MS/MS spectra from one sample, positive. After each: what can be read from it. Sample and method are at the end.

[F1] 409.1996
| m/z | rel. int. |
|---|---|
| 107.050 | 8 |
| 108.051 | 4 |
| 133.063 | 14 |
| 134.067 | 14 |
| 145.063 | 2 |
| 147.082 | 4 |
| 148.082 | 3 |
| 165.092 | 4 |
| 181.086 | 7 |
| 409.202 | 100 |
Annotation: By mass alone: 165.092 C10H13O2+, 107.050 C7H7O+. Formula: undetermined. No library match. RT 12.7 min.

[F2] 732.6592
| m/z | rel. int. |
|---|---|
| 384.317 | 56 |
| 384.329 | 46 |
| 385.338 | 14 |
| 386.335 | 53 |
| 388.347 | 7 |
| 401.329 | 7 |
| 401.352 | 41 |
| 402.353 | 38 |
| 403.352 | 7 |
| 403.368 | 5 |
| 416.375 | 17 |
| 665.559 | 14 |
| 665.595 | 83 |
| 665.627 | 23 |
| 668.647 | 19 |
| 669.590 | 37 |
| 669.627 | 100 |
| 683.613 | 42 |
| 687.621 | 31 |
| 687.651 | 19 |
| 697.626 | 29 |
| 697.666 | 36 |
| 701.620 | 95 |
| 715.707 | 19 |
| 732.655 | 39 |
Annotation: Mass differences fit CH5N to 701.620, H2O + NH3 to 697.626, CH2O2 + H2O to 668.647. Formula: undetermined. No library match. RT 12.7 min.

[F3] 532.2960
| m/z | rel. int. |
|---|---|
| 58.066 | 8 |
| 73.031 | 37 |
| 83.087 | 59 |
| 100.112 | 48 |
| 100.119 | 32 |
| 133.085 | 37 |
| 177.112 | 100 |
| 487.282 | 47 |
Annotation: By mass alone: 100.112 C6H14N+, 58.066 C3H8N+. Formula: undetermined. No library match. RT 12.7 min.

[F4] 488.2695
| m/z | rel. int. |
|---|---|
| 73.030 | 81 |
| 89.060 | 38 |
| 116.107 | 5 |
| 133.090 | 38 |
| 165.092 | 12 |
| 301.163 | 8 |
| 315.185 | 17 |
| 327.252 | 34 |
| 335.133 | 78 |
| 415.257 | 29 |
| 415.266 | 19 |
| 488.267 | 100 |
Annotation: Best ion formula, uncertain: C20H42NO12+. This scan alone may not settle the call. RT 12.8 min.

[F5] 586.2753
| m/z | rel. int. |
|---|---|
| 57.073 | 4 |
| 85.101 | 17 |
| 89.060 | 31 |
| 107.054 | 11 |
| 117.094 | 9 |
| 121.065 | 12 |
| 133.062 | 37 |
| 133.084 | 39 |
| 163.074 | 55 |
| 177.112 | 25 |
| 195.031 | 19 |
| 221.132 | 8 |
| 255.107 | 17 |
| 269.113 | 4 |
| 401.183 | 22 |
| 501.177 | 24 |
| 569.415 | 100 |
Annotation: By mass alone: 89.060 C4H9O2+, 85.101 C6H13+. Formula: undetermined. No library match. RT 12.8 min.

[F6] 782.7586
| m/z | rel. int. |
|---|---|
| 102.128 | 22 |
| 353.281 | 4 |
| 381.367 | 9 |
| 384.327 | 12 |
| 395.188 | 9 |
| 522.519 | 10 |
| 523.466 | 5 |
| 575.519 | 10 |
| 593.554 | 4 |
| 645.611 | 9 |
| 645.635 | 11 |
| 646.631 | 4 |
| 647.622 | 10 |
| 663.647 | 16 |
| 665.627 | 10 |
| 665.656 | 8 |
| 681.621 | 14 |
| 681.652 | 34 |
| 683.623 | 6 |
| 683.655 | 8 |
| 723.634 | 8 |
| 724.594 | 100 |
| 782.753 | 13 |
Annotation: Best ion formula, uncertain: C49H100NO5+. RT 12.9 min.

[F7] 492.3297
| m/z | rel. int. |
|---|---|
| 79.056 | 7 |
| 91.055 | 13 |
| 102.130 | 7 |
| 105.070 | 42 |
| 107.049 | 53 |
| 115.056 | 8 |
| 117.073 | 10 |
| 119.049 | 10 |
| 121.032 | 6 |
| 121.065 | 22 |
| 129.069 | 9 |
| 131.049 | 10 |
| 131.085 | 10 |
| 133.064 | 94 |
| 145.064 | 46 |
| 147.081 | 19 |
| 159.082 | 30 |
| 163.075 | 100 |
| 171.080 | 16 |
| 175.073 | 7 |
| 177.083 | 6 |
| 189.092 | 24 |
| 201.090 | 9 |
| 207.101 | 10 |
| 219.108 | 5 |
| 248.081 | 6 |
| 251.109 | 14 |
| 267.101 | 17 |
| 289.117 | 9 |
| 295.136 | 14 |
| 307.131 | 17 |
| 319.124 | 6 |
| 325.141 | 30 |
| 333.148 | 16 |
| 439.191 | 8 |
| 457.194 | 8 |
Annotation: By mass alone: 131.085 C10H11+, 105.070 C8H9+, 91.055 C7H7+. Formula: undetermined. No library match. RT 13.1 min.

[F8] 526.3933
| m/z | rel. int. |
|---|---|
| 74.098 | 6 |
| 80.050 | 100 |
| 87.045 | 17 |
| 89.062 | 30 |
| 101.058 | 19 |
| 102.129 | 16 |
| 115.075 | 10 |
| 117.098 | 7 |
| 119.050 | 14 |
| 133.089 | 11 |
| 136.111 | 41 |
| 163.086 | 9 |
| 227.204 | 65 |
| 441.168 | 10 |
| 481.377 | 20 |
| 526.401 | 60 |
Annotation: By mass alone: 102.129 C6H16N+, 87.045 C4H7O2+, 80.050 C5H6N+. Formula: undetermined. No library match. RT 13.2 min.

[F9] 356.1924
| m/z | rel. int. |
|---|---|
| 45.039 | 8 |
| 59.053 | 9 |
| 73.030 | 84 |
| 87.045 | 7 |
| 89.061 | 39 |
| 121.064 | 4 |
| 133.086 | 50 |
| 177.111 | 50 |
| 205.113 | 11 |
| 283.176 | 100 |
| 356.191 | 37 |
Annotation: Best ion formula, uncertain: C14H30NO9+. Estimated probability 0.51. RT 13.2 min.
Structure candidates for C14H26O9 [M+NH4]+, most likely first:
- O=COCCOCCOCCOCCOCCOCCOC=O (in silico), p=9%
- O=C(O)CCOCCOCCOCCOCCOCCC(=O)O, p=4%
- other, p=87%
Peaks:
- m/z 73.030 C3H5O2+
- m/z 87.045 C4H7O2+
- m/z 121.064 C8H9O+
- m/z 133.086 C6H13O3+
- m/z 177.111 C8H17O4+
- m/z 283.176 C12H27O7+ loss of C2H3NO2
- m/z 356.191 C14H30NO9+ precursor

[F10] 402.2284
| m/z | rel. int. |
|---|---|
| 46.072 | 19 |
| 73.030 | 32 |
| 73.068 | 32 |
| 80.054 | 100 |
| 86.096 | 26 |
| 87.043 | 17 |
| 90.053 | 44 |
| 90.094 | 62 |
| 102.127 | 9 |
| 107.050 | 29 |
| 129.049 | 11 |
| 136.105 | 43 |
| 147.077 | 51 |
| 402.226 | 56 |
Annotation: By mass alone: 102.127 C6H16N+, 87.043 C4H7O2+, 86.096 C5H12N+. Formula: undetermined. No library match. RT 13.3 min.

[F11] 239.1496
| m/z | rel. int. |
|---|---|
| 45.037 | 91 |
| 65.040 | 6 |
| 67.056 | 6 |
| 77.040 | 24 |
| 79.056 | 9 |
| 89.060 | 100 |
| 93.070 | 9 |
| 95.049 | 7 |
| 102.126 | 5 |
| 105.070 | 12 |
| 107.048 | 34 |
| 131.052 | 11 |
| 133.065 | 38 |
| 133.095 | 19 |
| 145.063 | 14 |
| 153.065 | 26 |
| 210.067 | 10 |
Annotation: By mass alone: 105.070 C8H9+, 89.060 C4H9O2+. Formula: undetermined. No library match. RT 13.3 min.

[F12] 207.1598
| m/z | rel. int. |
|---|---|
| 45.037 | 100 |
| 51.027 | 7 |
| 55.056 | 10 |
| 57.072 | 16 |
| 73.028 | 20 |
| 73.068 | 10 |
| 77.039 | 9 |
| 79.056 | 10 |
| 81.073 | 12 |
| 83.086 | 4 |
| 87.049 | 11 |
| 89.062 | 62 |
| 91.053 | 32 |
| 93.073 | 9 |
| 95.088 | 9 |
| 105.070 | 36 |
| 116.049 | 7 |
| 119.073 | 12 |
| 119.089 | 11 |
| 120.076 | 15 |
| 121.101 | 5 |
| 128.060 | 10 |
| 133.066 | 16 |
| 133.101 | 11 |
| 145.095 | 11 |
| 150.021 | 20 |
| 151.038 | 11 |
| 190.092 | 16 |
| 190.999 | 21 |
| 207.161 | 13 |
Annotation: Likely formula C10H22O4 ([M+H]+, ion C10H23O4+). Much of the strong signal is not assigned to this ion. RT 13.5 min.

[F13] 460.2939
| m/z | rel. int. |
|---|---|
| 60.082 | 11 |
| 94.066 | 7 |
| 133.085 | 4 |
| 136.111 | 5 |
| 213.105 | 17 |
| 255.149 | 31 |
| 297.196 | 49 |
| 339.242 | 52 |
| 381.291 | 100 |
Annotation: By mass alone: 94.066 C6H8N+, 60.082 C3H10N+. Formula: undetermined. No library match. RT 13.5 min.

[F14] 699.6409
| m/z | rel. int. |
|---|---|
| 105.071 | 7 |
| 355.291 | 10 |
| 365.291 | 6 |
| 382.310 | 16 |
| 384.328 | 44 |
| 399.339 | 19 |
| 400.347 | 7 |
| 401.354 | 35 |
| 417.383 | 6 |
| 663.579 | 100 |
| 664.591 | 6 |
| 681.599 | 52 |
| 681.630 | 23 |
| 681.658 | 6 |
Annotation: Mass differences fit H2O to 681.630. By mass alone: 105.071 C8H9+. Formula: undetermined. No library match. RT 13.7 min.

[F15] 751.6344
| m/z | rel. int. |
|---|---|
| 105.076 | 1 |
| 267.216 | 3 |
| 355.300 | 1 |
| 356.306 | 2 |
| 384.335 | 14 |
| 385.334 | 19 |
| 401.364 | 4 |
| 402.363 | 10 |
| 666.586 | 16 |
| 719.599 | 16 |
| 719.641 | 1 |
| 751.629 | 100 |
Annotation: Ranked ion formulas (unconfirmed): C41H88N2O7P+, score 0.10. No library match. RT 14.0 min.

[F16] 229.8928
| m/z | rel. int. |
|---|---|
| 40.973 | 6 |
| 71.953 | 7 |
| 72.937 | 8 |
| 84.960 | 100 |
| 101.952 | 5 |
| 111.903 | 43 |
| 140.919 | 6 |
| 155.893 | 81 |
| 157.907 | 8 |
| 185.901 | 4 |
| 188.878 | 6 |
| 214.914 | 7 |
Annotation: Reads as inorganic or metal-containing ion. Estimated probability 0.80. RT 14.2 min.

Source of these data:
Source given for the study: unidentified soil organisms
Acquired on: TripleTOF 5600
This injection: material: soil; method: positive mode, TripleTOF 5600
Project: Nitrogen deposition soil samples
MassIVE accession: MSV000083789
